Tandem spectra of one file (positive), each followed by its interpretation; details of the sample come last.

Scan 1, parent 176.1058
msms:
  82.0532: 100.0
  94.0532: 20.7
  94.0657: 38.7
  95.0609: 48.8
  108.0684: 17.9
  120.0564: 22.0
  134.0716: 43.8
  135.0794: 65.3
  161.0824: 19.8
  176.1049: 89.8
By mass alone: 161.0824 C8H9N4+, 134.0716 C7H8N3+, 120.0564 C6H6N3+, 94.0657 C6H8N+. RT 14.2 min.

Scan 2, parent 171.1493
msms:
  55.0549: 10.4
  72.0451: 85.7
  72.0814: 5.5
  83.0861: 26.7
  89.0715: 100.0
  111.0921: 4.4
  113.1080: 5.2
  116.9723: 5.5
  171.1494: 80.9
Likely formula C9H18N2O ([M+H]+, ion C9H19N2O+). RT 14.3 min.
Peak assignments: m/z 55.0549 C4H7+ loss of C5H12N2O; m/z 72.0451 C3H6NO+ loss of C6H13N; m/z 72.0814 C4H10N+ loss of C5H9NO; m/z 83.0861 C6H11+ loss of C3H8N2O; m/z 89.0715 C3H9N2O+ loss of C6H10; m/z 111.0921 C6H11N2+ loss of C3H8O; m/z 113.1080 C6H13N2+ loss of C3H6O; m/z 171.1494 precursor
Structure candidates for C9H18N2O [M+H]+, most likely first: 3-Cyclohexyl-1,1-dimethylurea, CN(C)C(=O)NC1CCCCC1 0.14; not listed 0.86

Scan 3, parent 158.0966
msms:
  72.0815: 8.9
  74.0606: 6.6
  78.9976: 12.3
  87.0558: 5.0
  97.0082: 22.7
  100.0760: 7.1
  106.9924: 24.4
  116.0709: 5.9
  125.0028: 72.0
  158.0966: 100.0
No confident match or formula. RT 14.3 min.

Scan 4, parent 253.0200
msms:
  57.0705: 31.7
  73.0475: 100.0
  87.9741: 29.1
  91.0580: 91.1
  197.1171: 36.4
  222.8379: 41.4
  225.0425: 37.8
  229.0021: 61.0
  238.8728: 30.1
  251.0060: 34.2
Likely iron adduct ion: FeC7H17O4S+. RT 14.3 min.

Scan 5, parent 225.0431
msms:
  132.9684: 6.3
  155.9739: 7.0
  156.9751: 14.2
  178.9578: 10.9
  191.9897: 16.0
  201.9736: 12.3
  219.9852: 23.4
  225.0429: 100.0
Reads as inorganic or metal-containing ion. RT 14.4 min.

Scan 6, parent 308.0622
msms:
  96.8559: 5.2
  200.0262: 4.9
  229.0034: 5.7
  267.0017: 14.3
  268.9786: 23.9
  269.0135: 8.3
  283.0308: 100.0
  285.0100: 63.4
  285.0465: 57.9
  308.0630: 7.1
Reads as metal adduct ion. RT 14.5 min.

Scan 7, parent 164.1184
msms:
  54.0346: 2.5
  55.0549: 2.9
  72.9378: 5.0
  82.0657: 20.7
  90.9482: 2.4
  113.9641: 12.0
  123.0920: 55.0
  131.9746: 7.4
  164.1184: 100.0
The ion is C9H14N3+. A better scan would help confirm this. RT 14.5 min.
Peak assignments: m/z 54.0346 C3H4N+ loss of C6H10N2; m/z 55.0549 C4H7+ loss of C5H7N3; m/z 82.0657 C5H8N+ loss of C4H6N2; m/z 123.0920 C7H11N2+ loss of C2H3N; m/z 164.1184 precursor

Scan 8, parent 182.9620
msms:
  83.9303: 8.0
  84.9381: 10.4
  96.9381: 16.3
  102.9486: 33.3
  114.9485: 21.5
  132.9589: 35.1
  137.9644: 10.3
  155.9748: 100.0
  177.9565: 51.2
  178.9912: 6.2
Reads as inorganic or metal-containing ion. RT 14.6 min.

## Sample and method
Source given for the study: environmental samples
Acquired on: Q Exactive HF
Preparation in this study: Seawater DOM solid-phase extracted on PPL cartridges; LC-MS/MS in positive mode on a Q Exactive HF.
Extract: PPL solid-phase extraction
Method: LC-MS/MS positive mode, Q Exactive HF
Setting: ocean cast 12
Material: seawater dissolved organic matter
Study: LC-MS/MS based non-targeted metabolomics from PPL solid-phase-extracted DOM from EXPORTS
Keywords: DOM, LC-MS/MS
